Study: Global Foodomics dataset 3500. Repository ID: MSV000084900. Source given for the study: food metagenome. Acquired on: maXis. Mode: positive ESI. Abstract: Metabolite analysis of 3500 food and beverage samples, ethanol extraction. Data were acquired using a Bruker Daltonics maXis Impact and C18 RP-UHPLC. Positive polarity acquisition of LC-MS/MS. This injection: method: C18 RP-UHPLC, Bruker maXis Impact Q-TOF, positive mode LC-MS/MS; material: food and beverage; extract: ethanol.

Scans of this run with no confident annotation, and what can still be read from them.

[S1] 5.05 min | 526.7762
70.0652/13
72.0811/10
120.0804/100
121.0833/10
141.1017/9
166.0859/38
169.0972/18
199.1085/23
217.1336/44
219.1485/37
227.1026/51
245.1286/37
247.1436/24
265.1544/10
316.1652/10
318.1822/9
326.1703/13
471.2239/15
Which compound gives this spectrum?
Small ions: 169.0972 C8H13N2O2+, 141.1017 C7H13N2O+, 120.0804 C8H10N+, 72.0811 C4H10N+, 70.0652 C4H8N+. Commonly read as 120.0804 (phenylalanine immonium), though other structures fit. No formula scored well. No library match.

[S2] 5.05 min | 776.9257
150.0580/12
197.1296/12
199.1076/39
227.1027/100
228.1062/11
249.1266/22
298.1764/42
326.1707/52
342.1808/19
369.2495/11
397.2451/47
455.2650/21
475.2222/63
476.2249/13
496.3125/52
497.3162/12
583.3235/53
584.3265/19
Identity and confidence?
No formula scored well. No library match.

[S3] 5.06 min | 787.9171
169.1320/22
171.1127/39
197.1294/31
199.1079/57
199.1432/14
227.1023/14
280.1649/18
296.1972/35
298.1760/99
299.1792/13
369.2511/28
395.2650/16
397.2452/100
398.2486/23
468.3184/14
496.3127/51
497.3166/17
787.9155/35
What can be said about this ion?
Small ions: 171.1127 C8H15N2O2+. No formula scored well. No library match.

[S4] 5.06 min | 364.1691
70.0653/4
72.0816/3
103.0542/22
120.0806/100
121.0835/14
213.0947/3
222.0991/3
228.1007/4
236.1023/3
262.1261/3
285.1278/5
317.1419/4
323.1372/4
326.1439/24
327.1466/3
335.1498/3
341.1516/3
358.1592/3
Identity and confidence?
Small ions: 120.0806 C8H10N+, 103.0542 C8H7+. Commonly read as 120.0806 (phenylalanine immonium), though other structures fit. Candidate ion formulas, none certain: C18H26N3O3S+ (score 0.26, explains 56%). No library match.

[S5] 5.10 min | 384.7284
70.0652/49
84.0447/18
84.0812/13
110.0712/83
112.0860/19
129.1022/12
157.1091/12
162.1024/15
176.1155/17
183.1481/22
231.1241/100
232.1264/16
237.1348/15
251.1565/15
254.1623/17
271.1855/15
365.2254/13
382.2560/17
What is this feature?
Small ions: 162.1024 C9H12N3+, 129.1022 C6H13N2O+, 110.0712 C5H8N3+, 84.0812 C5H10N+, 84.0447 C4H6NO+, 70.0652 C4H8N+. Commonly read as 110.0712 (histidine immonium), 84.0447 (glutamate or glutamine fragment), 70.0652 (proline immonium), though other structures fit. No formula scored well. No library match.

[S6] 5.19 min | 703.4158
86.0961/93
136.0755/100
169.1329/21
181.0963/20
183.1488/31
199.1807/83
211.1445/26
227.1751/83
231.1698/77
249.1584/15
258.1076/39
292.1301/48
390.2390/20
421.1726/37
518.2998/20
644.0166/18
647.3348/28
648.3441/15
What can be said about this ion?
Small ions: 136.0755 C8H10NO+, 86.0961 C5H12N+. Commonly read as 136.0755 (tyrosine immonium), 86.0961 (leucine or isoleucine immonium), though other structures fit. No formula scored well. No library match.

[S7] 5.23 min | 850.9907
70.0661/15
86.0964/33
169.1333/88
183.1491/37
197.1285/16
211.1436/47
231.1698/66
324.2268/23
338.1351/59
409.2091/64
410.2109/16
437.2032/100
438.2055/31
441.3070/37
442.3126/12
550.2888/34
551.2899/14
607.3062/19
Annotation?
Small ions: 169.1333 C9H17N2O+, 86.0964 C5H12N+. Commonly read as 86.0964 (leucine or isoleucine immonium), though other structures fit. No formula scored well. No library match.

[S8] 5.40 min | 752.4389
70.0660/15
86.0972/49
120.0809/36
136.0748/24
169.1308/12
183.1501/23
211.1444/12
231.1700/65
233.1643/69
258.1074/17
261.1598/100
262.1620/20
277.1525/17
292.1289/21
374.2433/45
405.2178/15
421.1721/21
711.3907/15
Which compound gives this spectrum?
Small ions: 120.0809 C8H10N+. Commonly read as 120.0809 (phenylalanine immonium), though other structures fit. No formula scored well. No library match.

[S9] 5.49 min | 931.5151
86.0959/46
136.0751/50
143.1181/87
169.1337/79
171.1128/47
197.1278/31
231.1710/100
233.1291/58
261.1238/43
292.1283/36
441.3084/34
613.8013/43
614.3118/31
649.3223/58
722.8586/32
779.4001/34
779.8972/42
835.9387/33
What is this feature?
Small ions: 171.1128 C8H15N2O2+, 169.1337 C9H17N2O+, 143.1181 C7H15N2O+, 86.0959 C5H12N+. Commonly read as 86.0959 (leucine or isoleucine immonium), though other structures fit. No formula scored well. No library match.

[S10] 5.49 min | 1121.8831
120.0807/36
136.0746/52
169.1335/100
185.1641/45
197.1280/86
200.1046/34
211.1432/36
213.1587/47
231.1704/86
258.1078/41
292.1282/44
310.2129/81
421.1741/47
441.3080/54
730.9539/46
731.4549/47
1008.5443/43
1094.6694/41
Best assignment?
Small ions: 169.1335 C9H17N2O+, 120.0807 C8H10N+. Commonly read as 120.0807 (phenylalanine immonium), though other structures fit. No formula scored well. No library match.

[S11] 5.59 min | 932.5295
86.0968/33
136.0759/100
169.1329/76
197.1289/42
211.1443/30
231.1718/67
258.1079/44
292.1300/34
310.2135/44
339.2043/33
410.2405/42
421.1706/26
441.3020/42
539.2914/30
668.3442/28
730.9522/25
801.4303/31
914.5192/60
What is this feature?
Mass differences fit H2O to 914.5192. Small ions: 136.0759 C8H10NO+, 86.0968 C5H12N+. Commonly read as 136.0759 (tyrosine immonium), 86.0968 (leucine or isoleucine immonium), though other structures fit. No formula scored well. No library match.

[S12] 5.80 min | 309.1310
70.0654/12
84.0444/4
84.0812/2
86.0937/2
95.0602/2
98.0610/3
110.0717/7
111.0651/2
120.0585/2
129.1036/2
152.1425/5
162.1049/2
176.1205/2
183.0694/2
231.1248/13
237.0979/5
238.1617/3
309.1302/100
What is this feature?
Small ions: 95.0602 C5H7N2+, 84.0812 C5H10N+, 84.0444 C4H6NO+, 70.0654 C4H8N+. Commonly read as 84.0812 (lysine or pipecolate immonium), 84.0444 (glutamate or glutamine fragment), 70.0654 (proline immonium), though other structures fit. No formula scored well. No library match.

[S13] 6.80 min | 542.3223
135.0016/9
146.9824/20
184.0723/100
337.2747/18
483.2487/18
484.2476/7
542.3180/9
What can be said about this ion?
Ion formula probably C26H50NNaO7P+. Estimated probability 0.87.
Peak assignments: 146.9824 C2H5NaO4P+; 483.2487 C23H41NaO7P+ (C3H9N lost); 542.3180 C26H50NNaO7P+ (precursor)

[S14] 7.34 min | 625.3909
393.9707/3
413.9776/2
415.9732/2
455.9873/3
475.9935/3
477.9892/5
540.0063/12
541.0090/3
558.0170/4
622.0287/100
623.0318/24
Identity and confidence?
Ion formula probably C32H58NaO10+. Another ion of the same compound would help confirm this. Much of the strong signal is not assigned to this ion.

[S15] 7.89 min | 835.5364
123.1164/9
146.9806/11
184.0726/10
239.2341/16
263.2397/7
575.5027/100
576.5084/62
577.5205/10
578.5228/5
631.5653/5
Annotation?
A weak lead: PI 34:2, C43H79O13P, [M+H]+. Estimated probability 0.63.
Peak assignments: 123.1164 C9H15+; 184.0726 C9H12O4+•; 575.5027 C37H67O4+; 576.5084 C37H68O4+•; 631.5653 C41H75O4+

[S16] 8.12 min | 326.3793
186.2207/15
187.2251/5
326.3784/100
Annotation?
Didecyl-dimethylammonium, CCCCCCCCCC[N+](C)(C)CCCCCCCCCC or a close isomer (C22H48N, [M]+). Estimated probability 0.96.
Structure candidates for C22H48N [M]+, most likely first: Didecyl-dimethylammonium, CCCCCCCCCC[N+](C)(C)CCCCCCCCCC 96%; other 4%
Peak assignments: 186.2207 C12H28N+ (C10H20 lost); 326.3784 C22H48N+ (precursor)

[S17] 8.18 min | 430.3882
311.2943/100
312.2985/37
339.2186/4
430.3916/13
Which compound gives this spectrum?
Ion formula probably C25H52NO4+. Estimated probability 0.87.
Peak assignments: 311.2943 C20H39O2+ (C5H13NO2 lost); 430.3916 C25H52NO4+ (precursor)

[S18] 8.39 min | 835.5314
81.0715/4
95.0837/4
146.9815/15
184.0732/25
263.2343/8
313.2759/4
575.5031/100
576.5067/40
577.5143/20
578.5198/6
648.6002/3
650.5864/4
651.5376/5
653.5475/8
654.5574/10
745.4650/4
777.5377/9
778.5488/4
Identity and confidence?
A weak lead: PI 34:2, C43H79O13P, [M+H]+. Estimated probability 0.61.
Peak assignments: 184.0732 C9H12O4+•; 575.5031 C37H67O4+; 651.5376 C36H75O9+ (C7H5O4P lost); 745.4650 C39H70O11P+ (C4H10O2 lost)

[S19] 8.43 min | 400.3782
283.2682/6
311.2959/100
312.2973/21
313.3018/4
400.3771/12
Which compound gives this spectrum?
Ion formula probably C24H50NO3+. This scan alone may not settle the call.

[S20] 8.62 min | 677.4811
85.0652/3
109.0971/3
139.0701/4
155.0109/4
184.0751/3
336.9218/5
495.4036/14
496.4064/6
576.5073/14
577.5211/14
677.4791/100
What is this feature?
Ion formula probably C34H70NaO11+. Another ion of the same compound would help confirm this.

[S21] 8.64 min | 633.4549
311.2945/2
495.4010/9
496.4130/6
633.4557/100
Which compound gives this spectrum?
Ion formula probably C32H66NaO10+. Another ion of the same compound would help confirm this. Estimated probability 0.72.
Peak assignments: 311.2945 C20H39O2+; 495.4010 C28H56NaO5+ (C4H10O5 lost); 633.4557 C32H66NaO10+ (precursor)

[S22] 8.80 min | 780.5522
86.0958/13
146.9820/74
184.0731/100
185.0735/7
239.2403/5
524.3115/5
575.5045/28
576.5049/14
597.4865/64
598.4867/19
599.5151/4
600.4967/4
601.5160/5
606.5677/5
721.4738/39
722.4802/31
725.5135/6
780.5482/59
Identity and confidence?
Ion formula probably C42H80NNaO8P+. Estimated probability 0.62.
Peak assignments: 86.0958 C5H12N+; 146.9820 C2H5NaO4P+; 524.3115 C26H48NNaO6P+; 721.4738 C39H71NaO8P+ (C3H9N lost); 780.5482 C42H80NNaO8P+ (precursor)

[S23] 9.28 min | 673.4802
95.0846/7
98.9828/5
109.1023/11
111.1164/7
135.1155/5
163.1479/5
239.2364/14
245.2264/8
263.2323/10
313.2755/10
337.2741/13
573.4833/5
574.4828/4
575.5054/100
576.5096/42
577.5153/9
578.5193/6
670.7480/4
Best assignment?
The ion is C37H70O8P+. This scan alone may not settle the call.

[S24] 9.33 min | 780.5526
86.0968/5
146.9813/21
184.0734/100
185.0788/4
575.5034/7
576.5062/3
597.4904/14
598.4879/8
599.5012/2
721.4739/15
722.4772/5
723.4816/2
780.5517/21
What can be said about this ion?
Ion formula probably C42H80NNaO8P+. Estimated probability 0.62.
Peak assignments: 86.0968 C5H12N+; 146.9813 C2H5NaO4P+; 575.5034 C37H67O4+; 721.4739 C39H71NaO8P+ (C3H9N lost); 780.5517 C42H80NNaO8P+ (precursor)

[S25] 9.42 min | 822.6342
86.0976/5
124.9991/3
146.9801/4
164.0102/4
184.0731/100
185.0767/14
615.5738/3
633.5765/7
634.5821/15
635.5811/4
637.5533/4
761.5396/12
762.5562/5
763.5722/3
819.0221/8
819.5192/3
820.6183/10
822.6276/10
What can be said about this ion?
C48H89NO7P+; most likely C48H88NO7P as [M+H]+. No structure assigned. This scan alone may not settle the call. Estimated probability 0.75.
Peak assignments: 184.0731 C5H15NO4P+; 822.6276 C48H89NO7P+ (precursor)
